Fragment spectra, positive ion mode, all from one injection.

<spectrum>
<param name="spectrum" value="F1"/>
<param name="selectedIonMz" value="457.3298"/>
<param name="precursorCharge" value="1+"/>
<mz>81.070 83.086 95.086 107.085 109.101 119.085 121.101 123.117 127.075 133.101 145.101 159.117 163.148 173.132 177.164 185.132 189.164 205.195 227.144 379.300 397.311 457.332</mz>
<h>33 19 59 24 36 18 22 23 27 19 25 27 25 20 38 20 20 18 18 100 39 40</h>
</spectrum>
Small ions: 173.132 C13H17+, 163.148 C12H19+, 159.117 C12H15+, 145.101 C11H13+, 127.075 C7H11O2+, 119.085 C9H11+, 109.101 C8H13+, 107.085 C8H11+, 95.086 C7H11+, 83.086 C6H11+, 81.070 C6H9+. Elutes at 487 s.

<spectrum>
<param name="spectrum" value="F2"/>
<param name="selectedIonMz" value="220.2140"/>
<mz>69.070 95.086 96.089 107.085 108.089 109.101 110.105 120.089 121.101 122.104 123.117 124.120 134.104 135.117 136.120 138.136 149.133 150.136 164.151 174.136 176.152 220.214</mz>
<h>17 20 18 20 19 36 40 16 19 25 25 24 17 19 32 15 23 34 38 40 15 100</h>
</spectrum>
The ion is C16H27+. The selected precursor is its M+1 isotope peak. Elutes at 520 s.

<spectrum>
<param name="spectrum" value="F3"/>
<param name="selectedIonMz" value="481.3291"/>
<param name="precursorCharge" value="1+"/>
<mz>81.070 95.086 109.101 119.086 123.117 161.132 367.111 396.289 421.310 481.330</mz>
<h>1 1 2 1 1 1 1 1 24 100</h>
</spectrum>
Small ions: 119.086 C9H11+, 109.101 C8H13+, 95.086 C7H11+. Elutes at 479 s.

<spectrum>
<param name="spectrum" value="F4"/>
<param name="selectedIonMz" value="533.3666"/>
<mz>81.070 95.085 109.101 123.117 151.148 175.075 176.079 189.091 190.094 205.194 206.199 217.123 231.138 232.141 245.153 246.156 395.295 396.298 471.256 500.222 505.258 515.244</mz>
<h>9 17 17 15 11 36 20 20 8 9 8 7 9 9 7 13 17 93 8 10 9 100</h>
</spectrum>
Small ions: 151.148 C11H19+, 109.101 C8H13+, 95.085 C7H11+, 81.070 C6H9+. Elutes at 496 s.

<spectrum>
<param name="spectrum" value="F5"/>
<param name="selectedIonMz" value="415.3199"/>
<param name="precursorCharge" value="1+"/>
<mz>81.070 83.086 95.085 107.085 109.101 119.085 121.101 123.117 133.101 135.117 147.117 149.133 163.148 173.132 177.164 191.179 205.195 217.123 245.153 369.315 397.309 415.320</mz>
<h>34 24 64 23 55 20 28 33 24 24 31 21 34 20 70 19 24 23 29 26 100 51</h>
<label>"C6H9+" "C6H11+" "C7H11+" "C8H11+" "C8H13+" "C9H11+" "" "" "" "" "C11H15+" "C11H17+" "C12H19+" "C13H17+" "C13H21+" "C14H23+" "C15H25+" "C14H17O2+" "C16H21O2+" "C26H41O+ (CH2O2 lost)" "" "C27H43O3+ (precursor)"</label>
</spectrum>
The ion is C27H43O3+. Estimated probability 1.00. Elutes at 487 s.

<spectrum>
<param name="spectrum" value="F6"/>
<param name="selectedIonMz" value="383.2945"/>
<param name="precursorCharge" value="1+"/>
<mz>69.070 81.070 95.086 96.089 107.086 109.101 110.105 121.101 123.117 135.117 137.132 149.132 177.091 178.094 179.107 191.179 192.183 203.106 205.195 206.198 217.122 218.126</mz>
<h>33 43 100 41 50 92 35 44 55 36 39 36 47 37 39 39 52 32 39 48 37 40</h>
<label>"C5H9+" "C6H9+" "C7H11+" "" "C8H11+" "C8H13+" "" "" "" "" "C10H17+" "C11H17+" "C11H13O2+" "" "C11H15O2+" "C14H23+" "" "C13H15O2+" "C15H25+" "" "C14H17O2+" ""</label>
</spectrum>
Ion formula probably C26H39O2+. Estimated probability 0.65. Elutes at 501 s.

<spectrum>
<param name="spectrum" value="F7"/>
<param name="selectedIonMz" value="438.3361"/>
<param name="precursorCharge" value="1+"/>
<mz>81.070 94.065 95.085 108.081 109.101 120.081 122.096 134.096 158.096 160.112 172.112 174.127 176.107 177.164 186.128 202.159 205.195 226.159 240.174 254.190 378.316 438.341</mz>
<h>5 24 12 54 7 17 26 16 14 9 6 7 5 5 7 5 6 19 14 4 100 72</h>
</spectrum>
Formula candidates: C29H44NO2+ (100% of fragment height). If C29H44NO2+: peaks explained: 378.316 C27H40N+, 254.190 C18H24N+, 240.174 C17H22N+, 226.159 C16H20N+, 205.195 C15H25+, 202.159 C14H20N+, 186.128 C13H16N+, 177.164 C13H21+, 176.107 C11H14NO+, 174.127 C12H16N+, 172.112 C12H14N+, 160.112 C11H14N+, 158.096 C11H12N+, 134.096 C9H12N+, 122.096 C8H12N+, 120.081 C8H10N+, 109.101 C8H13+, 108.081 C7H10N+, 95.085 C7H11+, 94.065 C6H8N+, 81.070 C6H9+. Elutes at 527 s.

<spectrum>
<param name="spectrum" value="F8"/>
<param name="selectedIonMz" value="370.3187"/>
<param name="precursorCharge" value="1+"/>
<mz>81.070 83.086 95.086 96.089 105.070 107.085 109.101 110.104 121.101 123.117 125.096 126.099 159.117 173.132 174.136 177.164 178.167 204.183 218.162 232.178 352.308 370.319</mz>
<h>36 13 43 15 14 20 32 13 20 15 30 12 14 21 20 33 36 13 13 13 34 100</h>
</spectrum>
The ion is C26H41O+. The selected precursor is its M+1 isotope peak. Estimated probability 0.96. Elutes at 513 s.

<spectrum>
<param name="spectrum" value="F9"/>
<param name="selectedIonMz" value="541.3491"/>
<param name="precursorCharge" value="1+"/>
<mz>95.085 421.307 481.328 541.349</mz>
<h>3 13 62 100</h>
<label>"C7H11+" "C27H42NaO2+" "C29H46NaO4+ (C2H4O2 lost)" "C31H50NaO6+ (precursor)"</label>
</spectrum>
Likely formula C31H50O6 ([M+Na]+, ion C31H50NaO6+). A better scan would help confirm this. Estimated probability 0.78. Elutes at 477 s.
Ranked candidates for C31H50O6 [M+Na]+: CCC1C(OC(C)=O)C2C3CCC(C(C)C(=O)OC(=O)OCC(C)C)C3(C)CCC2C2(C)CCCCC12 0.23 | CCC1C(OC(C)=O)C2C3CCC(C(C)CCC(=O)OC)C3(C)CCC2C2(C)CCC(OC(C)=O)CC12 0.04 | not listed 0.73

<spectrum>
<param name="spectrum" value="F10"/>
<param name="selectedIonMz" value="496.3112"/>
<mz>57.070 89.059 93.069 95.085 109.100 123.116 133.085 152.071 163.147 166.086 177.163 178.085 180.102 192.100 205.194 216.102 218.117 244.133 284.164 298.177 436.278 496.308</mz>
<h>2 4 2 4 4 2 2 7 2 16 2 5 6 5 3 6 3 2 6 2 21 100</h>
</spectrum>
Small ions: 152.071 C8H10NO2+, 95.085 C7H11+, 89.059 C4H9O2+, 57.070 C4H9+. Often a marker: 89.059 (polyethylene glycol unit); isomers are possible. Elutes at 473 s.

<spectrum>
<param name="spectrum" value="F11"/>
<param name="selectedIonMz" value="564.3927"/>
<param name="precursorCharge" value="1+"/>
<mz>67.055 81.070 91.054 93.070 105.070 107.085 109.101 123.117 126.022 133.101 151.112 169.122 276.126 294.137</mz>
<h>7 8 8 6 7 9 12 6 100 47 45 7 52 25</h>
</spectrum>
Formula candidates: C29H58NO7S+ (98% of fragment height). Small ions: 169.122 C10H17O2+, 151.112 C10H15O+, 109.101 C8H13+, 107.085 C8H11+, 105.070 C8H9+, 93.070 C7H9+, 91.054 C7H7+, 81.070 C6H9+, 67.055 C5H7+. Elutes at 478 s.

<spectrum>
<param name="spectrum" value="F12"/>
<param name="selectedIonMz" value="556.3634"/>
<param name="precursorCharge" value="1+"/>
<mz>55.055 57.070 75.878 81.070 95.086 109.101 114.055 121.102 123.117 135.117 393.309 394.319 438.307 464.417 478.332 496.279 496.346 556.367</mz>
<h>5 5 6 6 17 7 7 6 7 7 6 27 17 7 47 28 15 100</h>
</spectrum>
Small ions: 114.055 C5H8NO2+, 109.101 C8H13+, 95.086 C7H11+, 81.070 C6H9+, 57.070 C4H9+. Elutes at 495 s.

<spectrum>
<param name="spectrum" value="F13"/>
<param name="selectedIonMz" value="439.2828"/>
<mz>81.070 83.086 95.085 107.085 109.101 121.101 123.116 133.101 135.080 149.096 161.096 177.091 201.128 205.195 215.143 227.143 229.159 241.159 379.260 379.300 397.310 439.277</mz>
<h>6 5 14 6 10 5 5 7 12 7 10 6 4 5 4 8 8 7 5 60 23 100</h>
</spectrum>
Small ions: 149.096 C10H13O+, 135.080 C9H11O+, 109.101 C8H13+, 107.085 C8H11+, 95.085 C7H11+, 83.086 C6H11+, 81.070 C6H9+. Elutes at 475 s.

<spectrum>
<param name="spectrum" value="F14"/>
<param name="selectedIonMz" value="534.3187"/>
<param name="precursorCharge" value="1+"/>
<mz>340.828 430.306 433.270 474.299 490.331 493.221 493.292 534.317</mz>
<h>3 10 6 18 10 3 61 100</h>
<label>"" "" "C27H38NaO3+" "C29H41NNaO3+ (C2H4O2 lost)" "" "" "C29H42NaO5+ (C2H3N lost)" "C31H45NNaO5+ (precursor)"</label>
</spectrum>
Ion formula probably C31H45NNaO5+. This ion alone may not settle the call. Estimated probability 0.73. Elutes at 472 s.

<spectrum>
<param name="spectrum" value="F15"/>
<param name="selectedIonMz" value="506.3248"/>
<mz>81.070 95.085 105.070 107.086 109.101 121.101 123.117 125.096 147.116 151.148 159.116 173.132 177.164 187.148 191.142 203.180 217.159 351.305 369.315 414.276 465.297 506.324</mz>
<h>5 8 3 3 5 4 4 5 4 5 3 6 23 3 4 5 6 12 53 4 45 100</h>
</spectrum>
Formula candidates: C25H49NO7P+ (97% of fragment height). Small ions: 173.132 C13H17+, 159.116 C12H15+, 151.148 C11H19+, 147.116 C11H15+, 125.096 C8H13O+, 109.101 C8H13+, 105.070 C8H9+, 95.085 C7H11+, 81.070 C6H9+. Elutes at 498 s.

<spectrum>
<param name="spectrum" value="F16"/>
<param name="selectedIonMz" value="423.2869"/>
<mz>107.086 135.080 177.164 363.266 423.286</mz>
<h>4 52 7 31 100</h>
<label>"C8H11+" "C9H11O+" "C13H21+" "C24H36NaO+ (C2H4O2 lost)" "C26H40NaO3+ (precursor)"</label>
</spectrum>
Ion formula probably C26H40NaO3+. Estimated probability 0.65. Elutes at 504 s.
Ranked candidates for C26H40O3 [M+Na]+: Hyrtial, CC(=O)OC1CC2C3(C)CCCC(C)(C)C3CCC2(C)C2CC=C(C=O)CC12C 0.37 | CC=C1C(=O)C2C(CCC3(C)C(C(C)C)CCC23)C2(C)CCC(OC(C)=O)CC12 0.05 | not listed 0.58

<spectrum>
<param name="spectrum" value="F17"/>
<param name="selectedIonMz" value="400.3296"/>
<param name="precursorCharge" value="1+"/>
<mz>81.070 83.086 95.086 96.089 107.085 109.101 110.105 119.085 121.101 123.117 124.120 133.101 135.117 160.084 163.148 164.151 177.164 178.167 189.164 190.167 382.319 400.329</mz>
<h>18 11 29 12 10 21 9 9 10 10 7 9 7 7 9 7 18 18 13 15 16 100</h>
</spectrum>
Ion formula probably C27H43O2+. The selected precursor is its M+1 isotope peak. Estimated probability 0.76. Elutes at 472 s.

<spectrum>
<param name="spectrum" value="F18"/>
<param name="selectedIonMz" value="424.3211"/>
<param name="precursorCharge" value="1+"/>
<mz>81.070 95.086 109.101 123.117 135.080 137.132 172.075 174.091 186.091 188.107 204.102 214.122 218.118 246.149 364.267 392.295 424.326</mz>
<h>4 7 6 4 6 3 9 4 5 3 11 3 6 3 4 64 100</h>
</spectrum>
Formula candidates: C28H42NO2+ (93% of fragment height). If C28H42NO2+: fragments: 392.295 C27H38NO+, 246.149 C15H20NO2+, 218.118 C13H16NO2+, 214.122 C14H16NO+, 204.102 C12H14NO2+, 188.107 C12H14NO+, 186.091 C12H12NO+, 174.091 C11H12NO+, 172.075 C11H10NO+, 137.132 C10H17+, 135.080 C9H11O+, 109.101 C8H13+, 95.086 C7H11+, 81.070 C6H9+. Mass differences fit CH4O to 392.295. Elutes at 504 s.

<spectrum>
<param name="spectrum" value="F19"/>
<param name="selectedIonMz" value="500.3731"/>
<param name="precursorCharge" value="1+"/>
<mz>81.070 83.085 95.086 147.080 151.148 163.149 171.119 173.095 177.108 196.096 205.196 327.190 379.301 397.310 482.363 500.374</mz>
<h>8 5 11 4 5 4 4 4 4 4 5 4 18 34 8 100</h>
<label>"C6H9+" "C6H11+" "C7H11+" "C10H11O+" "C11H19+" "C12H19+" "" "C12H13O+" "" "C10H14NO3+" "C15H25+" "" "" "C27H41O2+" "C31H48NO3+ (H2O lost)" "C31H50NO4+ (precursor)"</label>
</spectrum>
Ion formula probably C31H50NO4+. Estimated probability 0.89. Elutes at 490 s.

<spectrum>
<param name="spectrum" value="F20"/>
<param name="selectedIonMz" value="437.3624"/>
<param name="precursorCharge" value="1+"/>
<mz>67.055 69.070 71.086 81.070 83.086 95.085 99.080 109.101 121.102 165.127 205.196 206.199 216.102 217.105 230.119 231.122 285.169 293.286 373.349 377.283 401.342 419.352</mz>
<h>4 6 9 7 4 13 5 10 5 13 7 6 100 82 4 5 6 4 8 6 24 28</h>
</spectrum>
Ion formula probably C27H49O4+. Elutes at 512 s.

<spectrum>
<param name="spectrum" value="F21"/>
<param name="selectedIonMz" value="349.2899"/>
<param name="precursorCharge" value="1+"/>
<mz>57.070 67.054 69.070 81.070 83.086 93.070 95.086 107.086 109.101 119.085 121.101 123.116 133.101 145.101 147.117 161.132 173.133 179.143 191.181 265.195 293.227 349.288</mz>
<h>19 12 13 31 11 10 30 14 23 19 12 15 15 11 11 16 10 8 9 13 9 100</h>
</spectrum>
Formula candidates: C26H37+ (85% of fragment height). Mass differences fit C4H8 to 293.227. Small ions: 173.133 C13H17+, 161.132 C12H17+, 147.117 C11H15+, 145.101 C11H13+, 119.085 C9H11+, 109.101 C8H13+, 107.086 C8H11+, 95.086 C7H11+, 93.070 C7H9+, 83.086 C6H11+, 81.070 C6H9+, 69.070 C5H9+, 67.054 C5H7+. Elutes at 495 s.

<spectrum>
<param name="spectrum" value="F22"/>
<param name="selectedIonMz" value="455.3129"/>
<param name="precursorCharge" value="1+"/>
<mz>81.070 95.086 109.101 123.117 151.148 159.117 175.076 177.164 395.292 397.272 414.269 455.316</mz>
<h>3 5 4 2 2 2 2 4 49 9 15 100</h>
<label>"C6H9+" "C7H11+" "C8H13+" "" "C11H19+" "C12H15+" "C11H11O2+" "C13H21+" "C25H40NaO2+ (C2H4O2 lost)" "C24H38NaO3+ (C3H6O lost)" "" "C27H44NaO4+ (precursor)"</label>
</spectrum>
Ion formula probably C27H44NaO4+. Estimated probability 0.86. Elutes at 464 s.

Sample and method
Source given for the study: environmental samples
Mass spectrometer: Q Exactive
Sample: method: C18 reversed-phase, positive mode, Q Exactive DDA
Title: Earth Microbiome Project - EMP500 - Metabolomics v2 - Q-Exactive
